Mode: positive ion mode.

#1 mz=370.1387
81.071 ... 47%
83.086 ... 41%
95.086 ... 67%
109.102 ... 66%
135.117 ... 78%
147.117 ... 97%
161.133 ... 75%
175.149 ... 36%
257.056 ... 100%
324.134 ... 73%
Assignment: Neutral losses: CH2O2 to 324.134. Low-mass fragments fit 161.133 C12H17+, 147.117 C11H15+, 135.117 C10H15+, 109.102 C8H13+, 95.086 C7H11+, 83.086 C6H11+, 81.071 C6H9+. Elutes at 12.2 min.

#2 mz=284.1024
57.071 ... 10%
88.076 ... 11%
137.060 ... 23% (C8H9O2+)
185.072 ... 17% (C11H9N2O+ (loss of C4H5NO2))
198.092 ... 16% (C13H12NO+ (loss of C2H2N2O2))
213.066 ... 37% (C12H9N2O2+ (loss of C3H5NO))
238.098 ... 100% (C14H12N3O+ (loss of CH2O2))
243.081 ... 19%
256.170 ... 30%
261.091 ... 19%
Assignment: Tentatively 2-(9H-pyrido[3,4-b]indole-3-carbonylamino)propanoic acid, CC(NC(=O)c1cc2c(cn1)[nH]c1ccccc12)C(=O)O or a related isomer (C15H13N3O3, [M+H]+). Elutes at 12.2 min.
Candidates for C15H13N3O3 [M+H]+, with the chance of each: 2-(9H-pyrido[3,4-b]indole-3-carbonylamino)propanoic acid, CC(NC(=O)c1cc2c(cn1)[nH]c1ccccc12)C(=O)O, p=0.29; none of these, p=0.71

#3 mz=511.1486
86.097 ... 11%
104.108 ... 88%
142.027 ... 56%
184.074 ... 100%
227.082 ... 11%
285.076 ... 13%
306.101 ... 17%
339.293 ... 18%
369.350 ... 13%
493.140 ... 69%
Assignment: Neutral losses: H2O to 493.140. Low-mass fragments fit 104.108 C5H14NO+, 86.097 C5H12N+. Possible markers: 104.108 (choline). Tentative formulas, best first: C21H27N4O9S+ (81% of fragment height). Elutes at 12.2 min.

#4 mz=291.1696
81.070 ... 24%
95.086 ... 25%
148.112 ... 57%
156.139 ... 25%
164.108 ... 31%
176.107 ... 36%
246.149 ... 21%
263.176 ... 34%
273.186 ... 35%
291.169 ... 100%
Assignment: Neutral losses: CO to 263.176, CH3NO to 246.149. Low-mass fragments fit 164.108 C10H14NO+, 156.139 C9H18NO+, 148.112 C10H14N+, 95.086 C7H11+, 81.070 C6H9+. Elutes at 12.2 min.

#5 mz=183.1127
72.938 ... 9%
113.964 ... 33%
118.968 ... 20%
123.092 ... 8% (C7H11N2+ (loss of C2H4O2))
135.092 ... 13% (C8H11N2+ (loss of CH4O2))
141.959 ... 20%
141.984 ... 13%
159.970 ... 8%
165.103 ... 76% (C9H13N2O+ (loss of H2O))
183.113 ... 100% (precursor)
Assignment: Tentative composition C9H15N2O2+. Elutes at 12.2 min.

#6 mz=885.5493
170.969 ... 3%
397.396 ... 3%
547.235 ... 100% (C33H31N4O4+)
547.331 ... 4%
561.014 ... 2%
576.210 ... 3%
579.262 ... 16% (C34H35N4O5+)
606.248 ... 27% (C35H34N4O6+•)
607.257 ... 60% (C35H35N4O6+)
857.550 ... 6%
Assignment: Tentatively Pheophytin-b, C=Cc1c(C)c2cc3nc(c4c5[nH]c(cc6nc(cc1[nH]2)C(C=O)=C6CC)c(C)c5C(=O)C4C(=O)OC)C(CCC(=O)OCC=C(C)CCCC(C)CCCC(C)CCCC(C)C)C3C or a related isomer (C55H72N4O6, [M+H]+). Elutes at 12.2 min.
Candidates for C55H72N4O6 [M+H]+, with the chance of each: Pheophytin-b, C=Cc1c(C)c2cc3nc(c4c5[nH]c(cc6nc(cc1[nH]2)C(C=O)=C6CC)c(C)c5C(=O)C4C(=O)OC)C(CCC(=O)OCC=C(C)CCCC(C)CCCC(C)CCCC(C)C)C3C, p=0.66; none of these, p=0.34

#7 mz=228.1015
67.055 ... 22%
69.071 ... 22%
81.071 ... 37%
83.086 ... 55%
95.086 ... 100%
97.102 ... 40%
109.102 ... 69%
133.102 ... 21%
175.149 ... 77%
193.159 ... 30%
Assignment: Composition C14H14NO2+; not identified further. Elutes at 12.2 min.

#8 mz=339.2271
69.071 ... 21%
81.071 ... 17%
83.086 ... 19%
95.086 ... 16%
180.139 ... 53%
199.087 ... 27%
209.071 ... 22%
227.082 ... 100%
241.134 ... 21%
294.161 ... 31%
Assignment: Low-mass fragments fit 95.086 C7H11+, 83.086 C6H11+. Elutes at 12.2 min.

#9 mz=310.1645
57.071 ... 7% (C4H9+)
95.086 ... 7% (C7H11+)
138.055 ... 16% (C7H8NO2+)
194.118 ... 19% (C11H16NO2+)
214.050 ... 17%
222.113 ... 100% (C12H16NO3+ (loss of C4H8O2))
232.061 ... 41%
247.048 ... 10%
260.056 ... 31%
264.165 ... 8%
Assignment: Tentative composition C16H24NO5+. Elutes at 12.2 min.

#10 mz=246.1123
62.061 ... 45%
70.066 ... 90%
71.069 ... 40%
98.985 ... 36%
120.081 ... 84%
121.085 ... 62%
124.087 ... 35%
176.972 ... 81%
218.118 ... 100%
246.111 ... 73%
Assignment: Composition C14H16NO3+; not identified further. Elutes at 12.2 min.

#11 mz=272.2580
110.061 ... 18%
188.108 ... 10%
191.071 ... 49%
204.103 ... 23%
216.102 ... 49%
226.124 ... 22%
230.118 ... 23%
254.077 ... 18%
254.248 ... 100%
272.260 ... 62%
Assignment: C16H34NO2+; most likely C16H33NO2 as [M+H]+. No structure assigned. Elutes at 12.2 min.

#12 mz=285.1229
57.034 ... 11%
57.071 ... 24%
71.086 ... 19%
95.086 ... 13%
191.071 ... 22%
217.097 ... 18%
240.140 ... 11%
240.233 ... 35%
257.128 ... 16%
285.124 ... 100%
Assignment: Neutral losses: CO to 257.128. Low-mass fragments fit 95.086 C7H11+. Elutes at 12.2 min.

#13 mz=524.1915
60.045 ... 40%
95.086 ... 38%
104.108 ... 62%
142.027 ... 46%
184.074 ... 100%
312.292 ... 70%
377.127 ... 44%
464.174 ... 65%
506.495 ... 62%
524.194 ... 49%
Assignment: Low-mass fragments fit 104.108 C5H14NO+, 95.086 C7H11+, 60.045 C2H6NO+. Possible markers: 104.108 (choline). Elutes at 12.2 min.

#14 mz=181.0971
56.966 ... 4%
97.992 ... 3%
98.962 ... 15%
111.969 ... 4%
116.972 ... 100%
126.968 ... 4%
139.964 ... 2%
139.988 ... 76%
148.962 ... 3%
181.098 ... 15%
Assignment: Tentative composition C9H13N2O2+. The call may need more than this one scan. Much of the strong signal is not assigned to this ion. Elutes at 12.2 min.

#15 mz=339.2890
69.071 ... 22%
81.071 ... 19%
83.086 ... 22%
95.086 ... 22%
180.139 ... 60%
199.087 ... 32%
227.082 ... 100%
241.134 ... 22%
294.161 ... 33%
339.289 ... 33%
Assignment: Tentative composition C21H39O3+. Much of the strong signal is not assigned to this ion. Elutes at 12.2 min.

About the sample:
Source given for the study: cereal vinegar sediment (food)
MS platform: Q Exactive HF-X
Extract: 80% methanol
Material: cereal vinegar sediment
Method: positive mode, HSS T3, Q Exactive HF-X
Study: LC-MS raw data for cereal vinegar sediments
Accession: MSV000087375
